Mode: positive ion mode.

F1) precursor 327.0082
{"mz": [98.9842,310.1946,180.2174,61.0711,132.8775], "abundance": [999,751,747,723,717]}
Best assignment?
Ion formula probably C9H19Cl3O4P+. A better scan would help confirm this. The spectrum may be mixed. tR 1580 s. Energy setting: 21.

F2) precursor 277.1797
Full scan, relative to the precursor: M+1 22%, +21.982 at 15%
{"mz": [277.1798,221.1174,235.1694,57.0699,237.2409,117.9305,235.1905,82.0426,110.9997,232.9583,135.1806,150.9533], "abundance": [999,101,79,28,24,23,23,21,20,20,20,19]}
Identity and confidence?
Ion formula probably C17H25O3+. tR 1588 s. Energy setting: 21.
Candidates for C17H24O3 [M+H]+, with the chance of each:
(2,6-ditert-butyl-4-formylphenyl) acetate, CC(=O)Oc1c(C(C)(C)C)cc(C=O)cc1C(C)(C)C (12%)
COc1cc(O)c(CC=C(C)C)c(O)c1C=CC(C)C (3%)
(6-tert-butyl-2,2,4-trimethyl-3H-1-benzofuran-5-yl) acetate, CC(=O)Oc1c(C(C)(C)C)cc2c(c1C)CC(C)(C)O2 (3%)
none of these (82%)
Fragment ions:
57.0699: C4H9+
221.1174: C13H17O3+ loss of C4H8
235.1694: C15H23O2+ loss of C2H2O
277.1798: C17H25O3+ precursor

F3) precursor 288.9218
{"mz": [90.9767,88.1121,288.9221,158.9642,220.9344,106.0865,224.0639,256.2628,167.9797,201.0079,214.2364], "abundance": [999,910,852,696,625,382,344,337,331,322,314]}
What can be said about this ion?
Likely inorganic or metal-containing ion. The spectrum may be mixed. tR 1591 s. Energy setting: 21.

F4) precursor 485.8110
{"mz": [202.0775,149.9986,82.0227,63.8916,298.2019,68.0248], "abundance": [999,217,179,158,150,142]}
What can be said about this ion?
Likely inorganic or metal-containing ion. A better scan would help confirm this. tR 1572 s. Energy setting: 21.

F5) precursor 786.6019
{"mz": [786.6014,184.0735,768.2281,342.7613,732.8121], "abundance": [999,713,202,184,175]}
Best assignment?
Ion formula probably C44H85NO8P+. A better scan would help confirm this. tR 1586 s. Energy setting: 21.
Fragment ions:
184.0735: C5H15NO4P+
786.6014: C44H85NO8P+ precursor

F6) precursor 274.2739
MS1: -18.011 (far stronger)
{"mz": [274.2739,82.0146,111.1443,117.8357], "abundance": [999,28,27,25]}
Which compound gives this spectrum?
Ion formula probably C16H36NO2+. tR 1591 s. Energy setting: 21.

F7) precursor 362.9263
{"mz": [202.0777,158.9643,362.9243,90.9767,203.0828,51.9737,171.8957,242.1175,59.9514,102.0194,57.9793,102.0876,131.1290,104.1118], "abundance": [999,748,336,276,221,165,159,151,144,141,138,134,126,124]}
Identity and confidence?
Reads as salt cluster ion (C5H5O10Na6+). tR 1582 s. Energy setting: 21.

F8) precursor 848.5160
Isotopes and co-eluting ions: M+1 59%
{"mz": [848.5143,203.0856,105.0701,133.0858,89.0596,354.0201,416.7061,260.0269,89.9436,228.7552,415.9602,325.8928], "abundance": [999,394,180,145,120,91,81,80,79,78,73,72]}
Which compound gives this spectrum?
Ion formula probably C46H74NO13+. A better scan would help confirm this. tR 1591 s. Energy setting: 21.
Fragment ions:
105.0701: C8H9+
203.0856: C16H11+
848.5143: C46H74NO13+ precursor

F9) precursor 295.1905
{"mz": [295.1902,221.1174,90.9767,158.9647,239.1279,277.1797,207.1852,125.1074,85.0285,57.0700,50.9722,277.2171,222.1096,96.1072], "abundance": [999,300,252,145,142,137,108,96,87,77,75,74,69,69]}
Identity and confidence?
The ion is C17H27O4+. The spectrum may be mixed. tR 1593 s. Energy setting: 21.

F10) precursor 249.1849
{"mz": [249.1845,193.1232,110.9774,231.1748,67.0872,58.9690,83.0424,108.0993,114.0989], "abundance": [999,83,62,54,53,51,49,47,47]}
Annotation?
The ion is C16H25O2+. tR 1593 s. Energy setting: 21.

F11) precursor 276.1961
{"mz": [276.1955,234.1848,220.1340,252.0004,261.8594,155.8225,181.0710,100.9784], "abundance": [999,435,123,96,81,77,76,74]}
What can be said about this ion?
The ion is C17H26NO2+. A better scan would help confirm this. tR 1588 s. Energy setting: 21.
Fragment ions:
220.1340: C13H18NO2+ loss of C4H8
234.1848: C15H24NO+ loss of C2H2O
276.1955: C17H26NO2+ precursor

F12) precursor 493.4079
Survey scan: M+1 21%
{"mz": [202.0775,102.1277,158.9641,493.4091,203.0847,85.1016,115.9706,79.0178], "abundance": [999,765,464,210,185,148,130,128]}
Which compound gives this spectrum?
Ion formula probably C30H54NO4+. What was isolated is the M+1 isotope of that ion. tR 1583 s. Energy setting: 21.

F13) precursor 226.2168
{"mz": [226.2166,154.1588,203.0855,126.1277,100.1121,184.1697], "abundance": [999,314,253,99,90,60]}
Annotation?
Ion formula probably C14H28NO+. tR 1593 s. Energy setting: 21.
Fragment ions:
100.1121: C6H14N+ loss of C8H14O
126.1277: C8H16N+ loss of C6H12O
154.1588: C10H20N+ loss of C4H8O
184.1697: C11H22NO+ loss of C3H6
226.2166: C14H28NO+ precursor

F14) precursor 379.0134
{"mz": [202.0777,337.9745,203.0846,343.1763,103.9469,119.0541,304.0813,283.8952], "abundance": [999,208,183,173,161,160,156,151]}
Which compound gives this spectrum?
Likely inorganic or metal-containing ion. A better scan would help confirm this. tR 1572 s. Energy setting: 21.

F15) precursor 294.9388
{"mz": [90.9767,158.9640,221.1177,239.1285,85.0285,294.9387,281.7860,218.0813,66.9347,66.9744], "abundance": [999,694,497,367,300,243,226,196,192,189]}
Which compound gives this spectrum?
Likely inorganic or metal-containing ion. The spectrum may be mixed. tR 1586 s. Energy setting: 21.

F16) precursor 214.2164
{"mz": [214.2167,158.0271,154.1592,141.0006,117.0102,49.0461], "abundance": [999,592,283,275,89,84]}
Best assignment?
Ion formula probably C13H28NO+. The spectrum may be mixed. tR 1576 s. Energy setting: 21.

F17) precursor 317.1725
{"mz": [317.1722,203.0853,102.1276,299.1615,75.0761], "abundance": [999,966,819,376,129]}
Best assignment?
Ion formula probably C17H26NaO4+. Another ion of the same compound would help confirm this. Much of the strong signal is not assigned to this ion. The spectrum may be mixed. tR 1586 s. Energy setting: 21.

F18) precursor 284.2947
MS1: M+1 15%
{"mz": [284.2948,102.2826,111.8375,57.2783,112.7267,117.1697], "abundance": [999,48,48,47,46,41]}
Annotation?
Ion formula probably C18H38NO+. A better scan would help confirm this. tR 1574 s. Energy setting: 21.

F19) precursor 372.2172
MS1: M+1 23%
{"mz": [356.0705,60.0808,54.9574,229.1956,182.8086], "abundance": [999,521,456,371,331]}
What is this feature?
Ion formula probably C22H30NO4+. A better scan would help confirm this. tR 1595 s. Energy setting: 21.

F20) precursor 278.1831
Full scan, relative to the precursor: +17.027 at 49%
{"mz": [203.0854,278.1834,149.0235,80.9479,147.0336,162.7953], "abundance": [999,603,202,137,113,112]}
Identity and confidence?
Ion formula probably C17H25O3+. What was isolated is the M+1 isotope of that ion. tR 1578 s. Energy setting: 21.

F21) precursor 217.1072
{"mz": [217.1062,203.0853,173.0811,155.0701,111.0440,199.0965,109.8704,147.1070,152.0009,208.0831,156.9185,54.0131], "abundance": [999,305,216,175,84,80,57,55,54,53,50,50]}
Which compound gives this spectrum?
Ion formula probably C10H17O5+. A better scan would help confirm this. tR 1576 s. Energy setting: 21.

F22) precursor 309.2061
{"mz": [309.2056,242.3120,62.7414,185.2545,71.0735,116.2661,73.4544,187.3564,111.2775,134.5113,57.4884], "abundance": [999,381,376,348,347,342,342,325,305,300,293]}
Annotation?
The ion is C18H29O4+. A better scan would help confirm this. Much of the strong signal is not assigned to this ion. tR 1575 s. Energy setting: 21.

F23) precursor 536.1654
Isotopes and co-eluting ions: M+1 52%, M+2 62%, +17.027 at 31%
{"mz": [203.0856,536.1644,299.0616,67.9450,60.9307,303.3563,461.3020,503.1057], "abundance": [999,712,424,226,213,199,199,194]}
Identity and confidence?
Likely siloxane background ion. A better scan would help confirm this. tR 1581 s. Energy setting: 21.

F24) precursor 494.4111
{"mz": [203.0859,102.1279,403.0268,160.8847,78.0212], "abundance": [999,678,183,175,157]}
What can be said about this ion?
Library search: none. Ranked ion formulas (unconfirmed): C32H52N3O+, score 0.11. tR 1588 s. Energy setting: 21.

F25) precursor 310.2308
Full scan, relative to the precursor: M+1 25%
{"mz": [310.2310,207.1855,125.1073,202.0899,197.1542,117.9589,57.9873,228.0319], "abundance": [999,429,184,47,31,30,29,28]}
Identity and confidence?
[M+H]+ of C17H31N3S; best candidate, uncertain: N,N'-dicyclohexylthiomorpholine-4-carboximidamide, C1CCC(N=C(NC2CCCCC2)N2CCSCC2)CC1. A better scan would help confirm this. tR 1594 s. Energy setting: 21.
Candidates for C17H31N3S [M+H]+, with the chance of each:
N,N'-dicyclohexylthiomorpholine-4-carboximidamide, C1CCC(N=C(NC2CCCCC2)N2CCSCC2)CC1 (52%)
none of these (48%)
Fragment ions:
125.1073: C7H13N2+ loss of C10H19NS
207.1855: C13H23N2+ loss of C4H9NS
310.2310: C17H32N3S+ precursor

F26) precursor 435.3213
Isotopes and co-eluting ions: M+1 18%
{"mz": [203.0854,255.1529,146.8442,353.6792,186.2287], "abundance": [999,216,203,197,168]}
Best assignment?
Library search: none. Ranked ion formulas (unconfirmed): C25H43N2O4+, score 0.14. tR 1590 s. Energy setting: 21.

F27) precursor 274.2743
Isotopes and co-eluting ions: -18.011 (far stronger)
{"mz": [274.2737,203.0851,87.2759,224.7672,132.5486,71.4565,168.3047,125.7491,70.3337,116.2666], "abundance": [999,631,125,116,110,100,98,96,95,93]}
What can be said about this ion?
Ion formula probably C16H36NO2+. Another ion of the same compound would help confirm this. tR 1573 s. Energy setting: 21.

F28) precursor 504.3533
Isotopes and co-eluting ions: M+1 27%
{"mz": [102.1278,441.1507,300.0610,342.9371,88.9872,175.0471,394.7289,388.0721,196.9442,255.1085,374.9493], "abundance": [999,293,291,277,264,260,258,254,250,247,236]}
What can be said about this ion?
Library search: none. Ranked ion formulas (unconfirmed): C26H50NO8+, score 0.18. tR 1585 s. Energy setting: 21.

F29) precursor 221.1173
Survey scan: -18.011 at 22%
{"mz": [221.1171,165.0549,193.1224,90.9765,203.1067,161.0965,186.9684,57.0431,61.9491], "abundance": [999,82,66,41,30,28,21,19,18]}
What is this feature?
Ion formula probably C13H17O3+. tR 1594 s. Energy setting: 21.
Candidates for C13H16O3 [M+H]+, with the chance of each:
7-methoxy-2,2-dimethyl-3,4-dihydrochromene-6-carbaldehyde, COc1cc2c(cc1C=O)CCC(C)(C)O2 (7%)
2,3,7,7-tetramethyl-6,8-dihydrochromene-4,5-dione, Cc1oc2c(c(=O)c1C)C(=O)CC(C)(C)C2 (7%)
5,6-dimethoxy-3,3-dimethyl-2H-inden-1-one, COc1cc2c(cc1OC)C(C)(C)CC2=O (6%)
none of these (80%)
Fragment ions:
161.0965: C11H13O+ loss of C2H4O2
165.0549: C9H9O3+ loss of C4H8
193.1224: C12H17O2+ loss of CO
203.1067: C13H15O2+ loss of H2O
221.1171: C13H17O3+ precursor

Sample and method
Source: Homo sapiens; human cytomegalovirus
Acquired on: Thermo Orbitrap Exploris 240
Dose: 100 ug/mL
Method: positive mode, reversed phase C18
Treatment: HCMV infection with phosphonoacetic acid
Material: cultured primary fibroblast cells
Strain: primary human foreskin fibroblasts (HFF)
Time: 72 hours post infection
Data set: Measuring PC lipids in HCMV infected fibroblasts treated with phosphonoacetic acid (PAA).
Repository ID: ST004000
